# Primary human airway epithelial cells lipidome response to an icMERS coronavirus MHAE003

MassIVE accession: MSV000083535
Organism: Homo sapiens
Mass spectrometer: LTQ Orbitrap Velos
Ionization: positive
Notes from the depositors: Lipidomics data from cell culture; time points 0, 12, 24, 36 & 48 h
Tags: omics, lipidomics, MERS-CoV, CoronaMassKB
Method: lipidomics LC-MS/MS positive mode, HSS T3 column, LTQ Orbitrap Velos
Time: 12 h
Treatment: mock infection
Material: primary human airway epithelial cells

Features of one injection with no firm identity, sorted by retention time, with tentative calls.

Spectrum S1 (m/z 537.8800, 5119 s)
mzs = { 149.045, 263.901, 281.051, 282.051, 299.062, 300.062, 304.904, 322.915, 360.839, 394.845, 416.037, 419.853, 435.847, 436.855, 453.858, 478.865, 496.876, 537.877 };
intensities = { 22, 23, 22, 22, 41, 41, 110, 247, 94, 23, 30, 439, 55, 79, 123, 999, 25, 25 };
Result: Reads as inorganic or metal-containing ion.

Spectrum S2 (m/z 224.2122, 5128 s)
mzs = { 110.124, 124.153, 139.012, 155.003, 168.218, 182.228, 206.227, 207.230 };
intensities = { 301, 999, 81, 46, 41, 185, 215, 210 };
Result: The ion is C13H26N3+. This scan alone may not settle the call. Much of the strong signal is not assigned to this ion.

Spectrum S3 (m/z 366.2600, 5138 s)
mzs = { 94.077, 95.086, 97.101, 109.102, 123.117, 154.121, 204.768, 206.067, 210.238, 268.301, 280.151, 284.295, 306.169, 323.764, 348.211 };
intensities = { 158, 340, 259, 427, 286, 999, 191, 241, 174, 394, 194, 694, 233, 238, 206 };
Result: Small ions: 123.117 C9H15+, 109.102 C8H13+, 97.101 C7H13+, 95.086 C7H11+.

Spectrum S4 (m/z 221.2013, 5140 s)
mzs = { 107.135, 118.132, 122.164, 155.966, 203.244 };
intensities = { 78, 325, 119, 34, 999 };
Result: Tentative composition C14H25N2+. This ion alone may not settle the call. Much of the strong signal is not assigned to this ion.

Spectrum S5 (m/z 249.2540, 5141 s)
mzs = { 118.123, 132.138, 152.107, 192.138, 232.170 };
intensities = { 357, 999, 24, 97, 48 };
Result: Small ions: 132.138 C7H18NO+, 118.123 C6H16NO+.

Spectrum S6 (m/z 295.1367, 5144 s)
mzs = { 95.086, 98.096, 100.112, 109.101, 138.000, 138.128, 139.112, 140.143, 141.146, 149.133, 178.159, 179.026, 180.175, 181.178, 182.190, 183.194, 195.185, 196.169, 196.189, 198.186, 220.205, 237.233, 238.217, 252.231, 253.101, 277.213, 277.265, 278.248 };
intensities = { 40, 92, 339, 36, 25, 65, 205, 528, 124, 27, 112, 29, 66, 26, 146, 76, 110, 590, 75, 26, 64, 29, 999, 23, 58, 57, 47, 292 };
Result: Small ions: 100.112 C6H14N+, 98.096 C6H12N+.

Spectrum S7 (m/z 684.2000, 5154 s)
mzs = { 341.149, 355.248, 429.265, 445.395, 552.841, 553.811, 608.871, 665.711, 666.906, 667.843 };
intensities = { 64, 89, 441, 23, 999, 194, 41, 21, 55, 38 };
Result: Reads as siloxane background ion. This scan alone may not settle the call.

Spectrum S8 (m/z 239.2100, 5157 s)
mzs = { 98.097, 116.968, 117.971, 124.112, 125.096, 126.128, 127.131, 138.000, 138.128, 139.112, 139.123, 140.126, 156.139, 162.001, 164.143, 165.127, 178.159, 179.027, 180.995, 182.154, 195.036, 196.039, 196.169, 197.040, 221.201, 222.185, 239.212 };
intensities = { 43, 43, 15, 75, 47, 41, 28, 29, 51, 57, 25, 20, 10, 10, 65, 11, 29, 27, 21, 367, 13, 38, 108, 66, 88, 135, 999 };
assignment = ["C6H12N+", "", "", "C8H14N+", "C8H13O+", "C8H16N+", "", "", "C9H16N+", "C9H15O+", "C8H15N2+", "", "", "", "C11H18N+ (C3H9NO lost)", "", "C12H20N+ (C2H7NO lost)", "", "", "C11H20NO+ (C3H7N lost)", "", "", "C12H22NO+ (C2H5N lost)", "", "C14H25N2+ (H2O lost)", "C14H24NO+ (NH3 lost)", "precursor"]
Result: C14H27N2O+; most likely C14H26N2O as [M+H]+. No structure assigned.

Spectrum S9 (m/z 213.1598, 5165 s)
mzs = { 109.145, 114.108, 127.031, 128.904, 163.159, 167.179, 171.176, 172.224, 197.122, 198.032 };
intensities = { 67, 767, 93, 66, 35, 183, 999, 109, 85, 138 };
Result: Tentative composition C11H21N2O2+. Much of the strong signal is not assigned to this ion.

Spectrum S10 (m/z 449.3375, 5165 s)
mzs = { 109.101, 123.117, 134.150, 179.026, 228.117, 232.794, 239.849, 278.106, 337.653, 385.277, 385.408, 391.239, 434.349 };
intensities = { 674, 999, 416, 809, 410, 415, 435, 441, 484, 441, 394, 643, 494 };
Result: Tentative composition C26H45N2O4+. This scan alone may not settle the call.

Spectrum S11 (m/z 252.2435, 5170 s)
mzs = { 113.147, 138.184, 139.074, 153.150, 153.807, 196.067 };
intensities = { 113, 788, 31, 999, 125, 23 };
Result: The ion is C15H30N3+. This scan alone may not settle the call. Much of the strong signal is not assigned to this ion.

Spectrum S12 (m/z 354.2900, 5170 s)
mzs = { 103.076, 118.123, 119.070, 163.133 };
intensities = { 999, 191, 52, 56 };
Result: Small ions: 119.070 C5H11O3+, 118.123 C6H16NO+.

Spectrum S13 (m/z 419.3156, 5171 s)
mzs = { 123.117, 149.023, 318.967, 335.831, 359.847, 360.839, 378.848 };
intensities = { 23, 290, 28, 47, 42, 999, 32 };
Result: C26H43O4+; most likely C26H42O4 as [M+H]+. No structure assigned. Much of the strong signal is not assigned to this ion.

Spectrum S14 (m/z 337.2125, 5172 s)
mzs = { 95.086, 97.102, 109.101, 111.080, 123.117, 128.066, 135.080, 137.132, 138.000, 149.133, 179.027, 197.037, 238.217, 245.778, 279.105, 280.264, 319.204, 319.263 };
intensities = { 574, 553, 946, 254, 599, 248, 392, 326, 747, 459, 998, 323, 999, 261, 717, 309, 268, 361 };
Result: Losses from the precursor: H2O to 319.204. Small ions: 149.133 C11H17+, 137.132 C10H17+, 123.117 C9H15+, 109.101 C8H13+, 97.102 C7H13+, 95.086 C7H11+.

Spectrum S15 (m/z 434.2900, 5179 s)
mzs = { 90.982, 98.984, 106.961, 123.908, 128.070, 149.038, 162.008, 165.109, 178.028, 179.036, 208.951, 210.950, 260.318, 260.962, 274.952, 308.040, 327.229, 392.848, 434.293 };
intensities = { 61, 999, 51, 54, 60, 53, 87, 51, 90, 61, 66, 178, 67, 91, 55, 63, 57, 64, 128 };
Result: Tentative composition C25H40NO5+. This scan alone may not settle the call. Much of the strong signal is not assigned to this ion.

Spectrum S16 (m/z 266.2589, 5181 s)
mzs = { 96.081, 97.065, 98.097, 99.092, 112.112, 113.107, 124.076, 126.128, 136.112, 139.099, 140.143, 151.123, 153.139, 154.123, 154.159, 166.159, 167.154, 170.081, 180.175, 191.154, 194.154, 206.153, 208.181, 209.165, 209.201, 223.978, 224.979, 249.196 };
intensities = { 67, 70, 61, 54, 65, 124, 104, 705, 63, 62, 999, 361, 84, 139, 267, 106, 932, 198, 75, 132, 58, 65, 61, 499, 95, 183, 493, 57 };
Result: Small ions: 167.154 C10H19N2+, 166.159 C11H20N+, 154.159 C10H20N+, 153.139 C9H17N2+, 151.123 C9H15N2+, 140.143 C9H18N+, 136.112 C9H14N+, 126.128 C8H16N+, 113.107 C6H13N2+, 112.112 C7H14N+, 99.092 C5H11N2+, 98.097 C6H12N+, 96.081 C6H10N+. Candidate ion formulas, none certain: C16H32N3+, score 0.10.

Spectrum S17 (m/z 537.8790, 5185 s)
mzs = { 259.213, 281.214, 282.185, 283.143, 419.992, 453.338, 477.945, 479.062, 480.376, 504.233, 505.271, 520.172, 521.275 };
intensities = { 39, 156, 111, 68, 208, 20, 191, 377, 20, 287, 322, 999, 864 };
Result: Reads as inorganic or metal-containing ion. This scan alone may not settle the call.

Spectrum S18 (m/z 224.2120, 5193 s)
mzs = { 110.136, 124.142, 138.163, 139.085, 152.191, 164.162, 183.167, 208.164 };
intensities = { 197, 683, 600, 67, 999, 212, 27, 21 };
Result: The ion is C13H26N3+. This scan alone may not settle the call. Much of the strong signal is not assigned to this ion.

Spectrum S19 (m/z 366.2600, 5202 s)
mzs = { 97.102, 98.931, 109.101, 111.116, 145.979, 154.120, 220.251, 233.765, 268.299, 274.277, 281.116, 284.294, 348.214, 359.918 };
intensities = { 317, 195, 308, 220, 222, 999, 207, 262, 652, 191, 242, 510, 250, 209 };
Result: Small ions: 109.101 C8H13+, 97.102 C7H13+.
